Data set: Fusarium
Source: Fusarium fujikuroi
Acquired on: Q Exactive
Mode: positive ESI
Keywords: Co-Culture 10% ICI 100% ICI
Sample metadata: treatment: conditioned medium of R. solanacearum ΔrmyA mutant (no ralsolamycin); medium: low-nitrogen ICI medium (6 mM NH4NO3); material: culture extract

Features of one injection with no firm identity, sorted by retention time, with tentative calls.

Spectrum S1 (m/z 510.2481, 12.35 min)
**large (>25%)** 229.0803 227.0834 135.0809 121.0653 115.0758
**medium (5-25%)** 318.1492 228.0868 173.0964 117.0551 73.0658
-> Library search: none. Formula: undetermined. Small ions: 135.0809 C9H11O+, 121.0653 C8H9O+, 117.0551 C5H9O3+, 115.0758 C6H11O2+.

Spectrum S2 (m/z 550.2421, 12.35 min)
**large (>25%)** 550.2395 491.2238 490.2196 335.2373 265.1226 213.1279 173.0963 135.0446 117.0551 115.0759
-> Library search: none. Formula: undetermined. Small ions: 117.0551 C5H9O3+, 115.0759 C6H11O2+.

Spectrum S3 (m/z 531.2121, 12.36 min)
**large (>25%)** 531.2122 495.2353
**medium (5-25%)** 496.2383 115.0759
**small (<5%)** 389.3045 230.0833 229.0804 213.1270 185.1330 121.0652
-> Tentative composition C27H37ClNaO7+. Another ion of the same compound would help confirm this. Estimated probability 0.58.
Fragment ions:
  115.0759: C6H11O2+
  121.0652: C8H9O+
  185.1330: C14H17+
  495.2353: C27H36NaO7+ loss of HCl
  531.2122: C27H37ClNaO7+ (precursor)

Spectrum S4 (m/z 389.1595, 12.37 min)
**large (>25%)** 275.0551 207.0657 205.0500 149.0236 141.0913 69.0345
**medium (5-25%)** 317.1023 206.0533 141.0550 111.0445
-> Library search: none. Formula: undetermined. Small ions: 141.0913 C8H13O2+, 141.0550 C7H9O3+, 111.0445 C6H7O2+.

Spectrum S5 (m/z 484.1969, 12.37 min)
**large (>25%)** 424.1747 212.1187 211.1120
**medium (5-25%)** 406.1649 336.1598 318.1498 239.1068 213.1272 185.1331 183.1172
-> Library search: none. Formula: undetermined.

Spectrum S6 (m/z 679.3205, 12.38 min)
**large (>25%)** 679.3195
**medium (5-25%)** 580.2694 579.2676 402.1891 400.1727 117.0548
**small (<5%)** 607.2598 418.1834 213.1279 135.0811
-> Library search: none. Formula: undetermined. Small ions: 135.0811 C9H11O+, 117.0548 C5H9O3+.

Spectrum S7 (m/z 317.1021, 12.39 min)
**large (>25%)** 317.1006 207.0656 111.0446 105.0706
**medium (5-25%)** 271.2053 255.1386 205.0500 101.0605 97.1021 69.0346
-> Tentative composition C17H17O6+. Estimated probability 0.65.
Fragment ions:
  69.0346: C4H5O+
  101.0605: C5H9O2+
  105.0706: C8H9+
  111.0446: C6H7O2+
  205.0500: C11H9O4+
  207.0656: C11H11O4+
  317.1006: C17H17O6+ (precursor)

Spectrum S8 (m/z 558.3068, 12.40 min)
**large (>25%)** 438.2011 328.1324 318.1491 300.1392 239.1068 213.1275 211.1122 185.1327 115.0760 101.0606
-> C31H44NO8+; most likely C31H43NO8 as [M+H]+. No structure assigned. Estimated probability 0.73.
Fragment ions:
  101.0606: C5H9O2+
  115.0760: C6H11O2+
  185.1327: C14H17+
  211.1122: C15H15O+
  213.1275: C15H17O+
  239.1068: C16H15O2+
  300.1392: C21H18NO+
  328.1324: C19H20O5+•

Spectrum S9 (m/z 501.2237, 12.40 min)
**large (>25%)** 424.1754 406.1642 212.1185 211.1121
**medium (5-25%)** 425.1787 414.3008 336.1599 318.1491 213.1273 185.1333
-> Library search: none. Formula: undetermined.

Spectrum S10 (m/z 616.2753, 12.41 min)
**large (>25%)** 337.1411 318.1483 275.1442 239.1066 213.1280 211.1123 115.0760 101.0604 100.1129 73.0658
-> C32H42NO11+; most likely C32H41NO11 as [M+H]+. No structure assigned. Estimated probability 0.81.
Fragment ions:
  73.0658: C4H9O+
  100.1129: C6H14N+
  101.0604: C5H9O2+
  115.0760: C6H11O2+
  211.1123: C15H15O+
  213.1280: C15H17O+
  239.1066: C16H15O2+
  275.1442: C20H19O+
  318.1483: C18H22O5+•

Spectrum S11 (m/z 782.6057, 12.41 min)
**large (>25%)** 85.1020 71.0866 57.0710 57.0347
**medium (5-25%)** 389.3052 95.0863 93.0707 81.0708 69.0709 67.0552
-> Tentative composition C45H85NO7P+. Estimated probability 0.78.
Fragment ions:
  57.0347: C3H5O+
  57.0710: C4H9+
  67.0552: C5H7+
  69.0709: C5H9+
  71.0866: C5H11+
  81.0708: C6H9+
  85.1020: C6H13+
  93.0707: C7H9+
  95.0863: C7H11+
  389.3052: C25H41O3+

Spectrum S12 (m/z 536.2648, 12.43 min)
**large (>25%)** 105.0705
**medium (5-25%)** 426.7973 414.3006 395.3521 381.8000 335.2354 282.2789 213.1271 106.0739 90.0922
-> Tentative composition C26H43NNaO7S+. This spectrum alone may not be enough to confirm it. Estimated probability 0.73.
Fragment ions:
  90.0922: C4H12NO+
  105.0705: C8H9+
  335.2354: C22H32NaO+
  414.3006: C24H41NNaO3+

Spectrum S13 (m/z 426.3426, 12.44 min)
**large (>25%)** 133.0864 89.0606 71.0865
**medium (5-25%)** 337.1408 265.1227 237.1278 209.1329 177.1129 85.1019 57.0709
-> [M+NH4]+ of C21H44O7; a weak lead is CCCCCCCCCOCCOCCOCCOCCOCCOCCO or something close to it. Likely class: Organooxygen compounds. Estimated probability 0.51.
Fragment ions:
  57.0709: C4H9+
  71.0865: C5H11+
  85.1019: C6H13+
  89.0606: C4H9O2+
  133.0864: C6H13O3+
  177.1129: C8H17O4+
Chance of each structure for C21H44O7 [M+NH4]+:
  37% CCCCCCCCCOCCOCCOCCOCCOCCOCCO
  4% CC(C)CCCCCCOCCOCCOCCOCCOCCOCCO (in silico)
  59% something else

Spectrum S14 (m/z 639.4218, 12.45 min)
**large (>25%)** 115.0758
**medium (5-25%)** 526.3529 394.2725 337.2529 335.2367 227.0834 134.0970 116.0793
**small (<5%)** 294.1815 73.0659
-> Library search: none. Formula: undetermined. Small ions: 134.0970 C9H12N+, 115.0758 C6H11O2+.

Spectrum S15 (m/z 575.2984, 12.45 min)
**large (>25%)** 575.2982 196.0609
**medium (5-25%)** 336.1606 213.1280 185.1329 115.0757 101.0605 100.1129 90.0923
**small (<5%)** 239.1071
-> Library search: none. Formula: undetermined. Small ions: 115.0757 C6H11O2+, 101.0605 C5H9O2+, 100.1129 C6H14N+, 90.0923 C4H12NO+.

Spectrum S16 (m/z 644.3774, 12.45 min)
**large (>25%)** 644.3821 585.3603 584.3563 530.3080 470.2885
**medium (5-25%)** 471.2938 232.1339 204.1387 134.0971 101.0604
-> Tentative composition C34H55NNaO9+. Estimated probability 0.65.
Fragment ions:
  101.0604: C5H9O2+
  134.0971: C9H12N+
  204.1387: C13H18NO+
  232.1339: C14H18NO2+
  470.2885: C26H41NNaO5+
  584.3563: C32H51NNaO7+ loss of C2H4O2
  644.3821: C34H55NNaO9+ (precursor)

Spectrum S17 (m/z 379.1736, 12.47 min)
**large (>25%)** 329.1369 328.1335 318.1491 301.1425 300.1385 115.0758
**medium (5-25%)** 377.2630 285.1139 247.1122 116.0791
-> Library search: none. Formula: undetermined. Small ions: 115.0758 C6H11O2+.

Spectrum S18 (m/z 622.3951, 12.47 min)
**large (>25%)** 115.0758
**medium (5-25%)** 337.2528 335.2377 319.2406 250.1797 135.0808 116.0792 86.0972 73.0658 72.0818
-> Tentative composition C34H56NO9+. Estimated probability 0.65.
Fragment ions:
  72.0818: C4H10N+
  73.0658: C4H9O+
  86.0972: C5H12N+
  115.0758: C6H11O2+
  135.0808: C9H11O+
  335.2377: C24H31O+
  337.2528: C24H33O+

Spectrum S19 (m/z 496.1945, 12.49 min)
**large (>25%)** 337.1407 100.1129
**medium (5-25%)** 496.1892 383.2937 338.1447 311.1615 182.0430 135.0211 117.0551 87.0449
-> C25H31NNaO8+; most likely C25H31NO8 as [M+Na]+. No structure assigned. Another ion of the same compound would help confirm this. Estimated probability 0.82.
Fragment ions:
  87.0449: C4H7O2+
  100.1129: C6H14N+
  117.0551: C5H9O3+
  182.0430: C6H9NNaO4+

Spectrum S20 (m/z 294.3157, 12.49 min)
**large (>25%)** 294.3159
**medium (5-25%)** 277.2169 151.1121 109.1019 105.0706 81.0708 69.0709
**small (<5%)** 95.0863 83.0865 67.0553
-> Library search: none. Formula: undetermined. Small ions: 109.1019 C8H13+, 95.0863 C7H11+, 83.0865 C6H11+, 81.0708 C6H9+.

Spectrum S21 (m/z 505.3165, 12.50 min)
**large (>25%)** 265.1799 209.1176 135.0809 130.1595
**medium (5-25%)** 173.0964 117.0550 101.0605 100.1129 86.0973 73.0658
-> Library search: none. Tentative formulas, best first: C30H41N4O3+, score 0.10. Small ions: 135.0809 C9H11O+, 130.1595 C8H20N+, 117.0550 C5H9O3+, 101.0605 C5H9O2+, 100.1129 C6H14N+, 86.0973 C5H12N+.

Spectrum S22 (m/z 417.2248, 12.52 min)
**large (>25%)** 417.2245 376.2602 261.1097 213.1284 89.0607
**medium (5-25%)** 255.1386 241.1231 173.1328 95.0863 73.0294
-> Tentative composition C22H34NaO6+. Estimated probability 0.63.
Fragment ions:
  73.0294: C3H5O2+
  95.0863: C7H11+
  173.1328: C13H17+
  213.1284: C15H17O+
  261.1097: C13H18NaO4+
  417.2245: C22H34NaO6+ (precursor)

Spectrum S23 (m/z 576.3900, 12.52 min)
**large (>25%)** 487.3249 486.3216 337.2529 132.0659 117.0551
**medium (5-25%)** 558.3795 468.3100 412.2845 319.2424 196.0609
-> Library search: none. Formula: undetermined. Small ions: 132.0659 C5H10NO3+, 117.0551 C5H9O3+.

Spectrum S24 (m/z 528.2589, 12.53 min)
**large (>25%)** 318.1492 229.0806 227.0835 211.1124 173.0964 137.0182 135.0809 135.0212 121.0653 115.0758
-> Tentative composition C29H38NO8+. Another ion of the same compound would help confirm this. Estimated probability 0.66.
Fragment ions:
  115.0758: C6H11O2+
  121.0653: C8H9O+
  135.0809: C9H11O+
  173.0964: C12H13O+
  211.1124: C15H15O+
  318.1492: C21H20NO2+

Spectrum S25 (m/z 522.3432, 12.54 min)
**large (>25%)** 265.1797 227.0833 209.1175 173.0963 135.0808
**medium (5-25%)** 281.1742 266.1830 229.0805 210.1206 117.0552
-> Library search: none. Formula: undetermined. Small ions: 135.0808 C9H11O+, 117.0552 C5H9O3+.

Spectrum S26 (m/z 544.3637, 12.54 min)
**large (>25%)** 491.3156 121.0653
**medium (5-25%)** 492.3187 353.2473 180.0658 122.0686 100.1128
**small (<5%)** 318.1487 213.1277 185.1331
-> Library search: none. Tentative formulas, best first: C32H50NO6+, score 0.61. Assuming C32H50NO6+: peaks explained: 491.3156 C32H43O4+, 353.2473 C24H33O2+, 213.1277 C15H17O+, 185.1331 C14H17+, 180.0658 C9H10NO3+, 121.0653 C8H9O+, 100.1128 C6H14N+.

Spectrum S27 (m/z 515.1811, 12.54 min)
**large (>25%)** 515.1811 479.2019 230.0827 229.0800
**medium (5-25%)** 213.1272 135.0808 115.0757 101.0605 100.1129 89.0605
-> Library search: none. Formula: undetermined. Small ions: 135.0808 C9H11O+, 115.0757 C6H11O2+, 101.0605 C5H9O2+, 100.1129 C6H14N+, 89.0605 C4H9O2+.

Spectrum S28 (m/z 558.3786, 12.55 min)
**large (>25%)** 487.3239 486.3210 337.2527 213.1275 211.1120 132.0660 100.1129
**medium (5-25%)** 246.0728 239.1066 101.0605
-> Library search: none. Formula: undetermined. Small ions: 132.0660 C5H10NO3+, 101.0605 C5H9O2+, 100.1129 C6H14N+.

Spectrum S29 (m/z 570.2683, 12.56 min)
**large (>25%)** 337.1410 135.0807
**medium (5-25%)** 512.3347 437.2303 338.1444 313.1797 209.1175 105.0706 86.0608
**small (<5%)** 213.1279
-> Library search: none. Formula: undetermined. Small ions: 135.0807 C9H11O+, 105.0706 C8H9+, 86.0608 C4H8NO+.

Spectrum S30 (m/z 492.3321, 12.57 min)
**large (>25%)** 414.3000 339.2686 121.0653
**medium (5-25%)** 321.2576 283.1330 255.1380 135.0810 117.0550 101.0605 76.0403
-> Tentative composition C28H46NO6+. Estimated probability 0.76.
Fragment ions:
  76.0403: C2H6NO2+
  101.0605: C5H9O2+
  117.0550: C5H9O3+
  121.0653: C8H9O+
  135.0810: C9H11O+
  255.1380: C17H19O2+
  339.2686: C24H35O+

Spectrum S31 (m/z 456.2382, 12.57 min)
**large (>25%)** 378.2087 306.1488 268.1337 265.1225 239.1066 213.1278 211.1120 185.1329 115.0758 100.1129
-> Tentative composition C26H34NO6+. Estimated probability 0.77.
Fragment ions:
  100.1129: C6H14N+
  115.0758: C6H11O2+
  185.1329: C14H17+
  211.1120: C15H15O+
  213.1278: C15H17O+
  239.1066: C16H15O2+
  265.1225: C18H17O2+
  268.1337: C17H18NO2+
  306.1488: C20H20NO2+
  378.2087: C24H28NO3+ loss of C2H6O3
Chance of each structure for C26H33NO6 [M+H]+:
  18% Erythroskyrin, CC1CC2OC(C=CC=CC=CC=CC=CC(O)=C3C(=O)C(C(C)C)N(C)C3=O)C(O)C2O1
  4% CCC12C=C(C)C3C(C)C(C4CCC(O)C(C)O4)C4=CC(=O)C=C(O1)C43NC(=O)C(C)=C2O
  78% something else

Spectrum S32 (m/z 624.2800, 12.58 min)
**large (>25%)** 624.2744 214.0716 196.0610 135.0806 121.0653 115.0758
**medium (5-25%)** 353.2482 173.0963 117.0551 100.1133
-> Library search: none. Tentative formulas, best first: C34H42NO10+, score 0.38. Small ions: 121.0653 C8H9O+, 117.0551 C5H9O3+, 115.0758 C6H11O2+.

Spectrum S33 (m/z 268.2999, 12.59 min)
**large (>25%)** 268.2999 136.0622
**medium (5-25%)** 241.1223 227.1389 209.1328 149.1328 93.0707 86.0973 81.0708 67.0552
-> C18H38N+; most likely C18H37N as [M+H]+. No structure assigned.

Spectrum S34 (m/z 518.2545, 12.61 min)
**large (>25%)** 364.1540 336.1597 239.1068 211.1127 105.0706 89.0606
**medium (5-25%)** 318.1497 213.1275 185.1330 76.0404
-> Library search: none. Tentative formulas, best first: C31H36NO6+, score 0.26. Small ions: 105.0706 C8H9+, 89.0606 C4H9O2+.
